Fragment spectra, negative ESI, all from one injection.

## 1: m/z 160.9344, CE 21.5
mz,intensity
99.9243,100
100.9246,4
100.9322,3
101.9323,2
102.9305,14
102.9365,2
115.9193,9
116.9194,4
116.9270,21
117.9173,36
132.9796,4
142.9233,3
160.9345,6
Likely inorganic or metal-containing ion. The spectrum may be mixed. RT = 38.8 min

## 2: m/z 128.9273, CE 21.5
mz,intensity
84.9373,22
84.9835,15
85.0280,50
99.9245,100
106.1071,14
Likely inorganic or metal-containing ion. The spectrum may be mixed. RT = 38.8 min

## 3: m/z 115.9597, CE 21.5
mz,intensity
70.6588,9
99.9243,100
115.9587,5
Likely inorganic or metal-containing ion. A better scan would help confirm this. The spectrum may be mixed. RT = 38.8 min

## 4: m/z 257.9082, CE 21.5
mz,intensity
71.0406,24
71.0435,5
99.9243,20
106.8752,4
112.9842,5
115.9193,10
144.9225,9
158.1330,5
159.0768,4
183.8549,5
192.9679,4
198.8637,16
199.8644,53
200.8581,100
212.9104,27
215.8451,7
Likely inorganic or metal-containing ion. RT = 38.8 min

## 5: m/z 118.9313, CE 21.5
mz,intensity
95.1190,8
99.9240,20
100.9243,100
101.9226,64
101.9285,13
Likely inorganic or metal-containing ion. The spectrum may be mixed. RT = 38.9 min

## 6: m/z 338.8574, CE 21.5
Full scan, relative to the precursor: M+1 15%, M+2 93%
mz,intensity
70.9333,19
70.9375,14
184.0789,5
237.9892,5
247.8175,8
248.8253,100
Likely inorganic or metal-containing ion. RT = 38.9 min

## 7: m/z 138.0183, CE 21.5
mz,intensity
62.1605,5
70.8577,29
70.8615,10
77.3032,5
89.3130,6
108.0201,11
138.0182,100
Likely inorganic or metal-containing ion. A better scan would help confirm this. RT = 38.9 min

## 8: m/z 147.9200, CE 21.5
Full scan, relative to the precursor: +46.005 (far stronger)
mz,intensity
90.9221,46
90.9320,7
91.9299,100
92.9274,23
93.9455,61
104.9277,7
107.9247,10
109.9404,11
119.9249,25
Likely inorganic or metal-containing ion. RT = 38.9 min

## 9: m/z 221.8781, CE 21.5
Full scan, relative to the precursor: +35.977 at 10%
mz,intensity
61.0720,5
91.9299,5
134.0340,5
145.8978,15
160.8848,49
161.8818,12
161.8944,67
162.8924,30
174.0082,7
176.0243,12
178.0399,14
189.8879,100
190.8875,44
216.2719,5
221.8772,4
Likely inorganic or metal-containing ion. RT = 38.9 min

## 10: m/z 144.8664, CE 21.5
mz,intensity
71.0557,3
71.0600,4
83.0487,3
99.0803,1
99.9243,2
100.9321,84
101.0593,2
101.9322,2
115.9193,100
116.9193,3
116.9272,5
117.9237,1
Likely inorganic or metal-containing ion. The spectrum may be mixed. RT = 38.9 min

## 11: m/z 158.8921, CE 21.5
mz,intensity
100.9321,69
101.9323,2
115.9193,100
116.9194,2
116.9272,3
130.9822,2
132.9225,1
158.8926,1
Likely inorganic or metal-containing ion. The spectrum may be mixed. RT = 38.9 min

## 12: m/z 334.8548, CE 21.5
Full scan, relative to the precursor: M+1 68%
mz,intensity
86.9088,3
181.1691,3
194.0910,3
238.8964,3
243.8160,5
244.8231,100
Likely inorganic or metal-containing ion. RT = 38.9 min

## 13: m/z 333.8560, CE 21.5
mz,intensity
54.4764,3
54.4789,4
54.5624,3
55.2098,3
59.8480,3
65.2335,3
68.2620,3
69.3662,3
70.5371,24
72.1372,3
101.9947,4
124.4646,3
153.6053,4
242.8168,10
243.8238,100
Likely inorganic or metal-containing ion. A better scan would help confirm this. RT = 38.9 min

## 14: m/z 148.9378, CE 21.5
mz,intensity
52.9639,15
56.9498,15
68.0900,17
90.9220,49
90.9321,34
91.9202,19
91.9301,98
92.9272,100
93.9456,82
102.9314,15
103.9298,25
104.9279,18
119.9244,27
Likely inorganic or metal-containing ion. The spectrum may be mixed. RT = 38.9 min

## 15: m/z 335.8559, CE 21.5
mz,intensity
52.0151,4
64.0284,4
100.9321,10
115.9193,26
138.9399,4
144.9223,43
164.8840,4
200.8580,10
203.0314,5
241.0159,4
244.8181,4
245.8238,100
Likely inorganic or metal-containing ion. The spectrum may be mixed. RT = 38.9 min

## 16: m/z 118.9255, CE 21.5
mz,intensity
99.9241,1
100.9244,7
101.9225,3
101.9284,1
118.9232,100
Likely inorganic or metal-containing ion. The spectrum may be mixed. RT = 39.0 min

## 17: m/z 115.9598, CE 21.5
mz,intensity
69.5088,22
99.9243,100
Likely inorganic or metal-containing ion. A better scan would help confirm this. The spectrum may be mixed. RT = 39.0 min

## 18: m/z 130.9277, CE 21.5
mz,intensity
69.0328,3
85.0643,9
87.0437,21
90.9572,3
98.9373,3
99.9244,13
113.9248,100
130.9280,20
Likely inorganic or metal-containing ion. RT = 39.0 min

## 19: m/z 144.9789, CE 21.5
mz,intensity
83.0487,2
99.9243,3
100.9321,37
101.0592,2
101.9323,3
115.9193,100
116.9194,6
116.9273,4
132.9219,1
Likely inorganic or metal-containing ion. The spectrum may be mixed. RT = 39.0 min

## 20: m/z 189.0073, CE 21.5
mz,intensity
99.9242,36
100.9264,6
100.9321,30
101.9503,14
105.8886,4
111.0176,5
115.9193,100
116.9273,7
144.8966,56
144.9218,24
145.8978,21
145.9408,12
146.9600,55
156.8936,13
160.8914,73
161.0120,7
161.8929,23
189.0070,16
Likely inorganic or metal-containing ion. RT = 39.1 min

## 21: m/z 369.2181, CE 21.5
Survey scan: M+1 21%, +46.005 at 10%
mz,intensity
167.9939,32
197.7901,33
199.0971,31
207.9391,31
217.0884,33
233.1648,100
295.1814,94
Ion formula probably C22H29N2O3-. A better scan would help confirm this. RT = 39.1 min

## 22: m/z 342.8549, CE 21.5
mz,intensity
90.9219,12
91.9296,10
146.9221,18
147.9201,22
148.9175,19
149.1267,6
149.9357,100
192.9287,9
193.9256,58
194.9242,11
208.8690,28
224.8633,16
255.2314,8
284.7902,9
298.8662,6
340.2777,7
Likely inorganic or metal-containing ion. RT = 39.1 min

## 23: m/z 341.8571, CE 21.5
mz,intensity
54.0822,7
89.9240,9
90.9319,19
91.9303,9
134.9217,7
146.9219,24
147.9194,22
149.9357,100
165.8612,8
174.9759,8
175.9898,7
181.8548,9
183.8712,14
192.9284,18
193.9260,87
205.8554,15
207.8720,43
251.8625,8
Likely inorganic or metal-containing ion. RT = 39.1 min

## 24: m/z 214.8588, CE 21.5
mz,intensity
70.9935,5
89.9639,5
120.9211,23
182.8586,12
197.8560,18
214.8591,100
Likely inorganic or metal-containing ion. The spectrum may be mixed. RT = 39.1 min

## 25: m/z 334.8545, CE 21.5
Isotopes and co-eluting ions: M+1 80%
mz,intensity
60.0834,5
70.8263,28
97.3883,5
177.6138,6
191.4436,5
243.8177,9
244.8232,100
Likely inorganic or metal-containing ion. A better scan would help confirm this. RT = 39.1 min

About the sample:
Species: Solanum lycopersicum
Mass spectrometer: Thermo Q Exactive Plus Orbitrap
Method: C30 reversed phase, negative mode
Treatment: hypoxia (48 h waterlogging)
Extract: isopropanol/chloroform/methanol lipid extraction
Material: roots
Strain: Moneymaker
Sample: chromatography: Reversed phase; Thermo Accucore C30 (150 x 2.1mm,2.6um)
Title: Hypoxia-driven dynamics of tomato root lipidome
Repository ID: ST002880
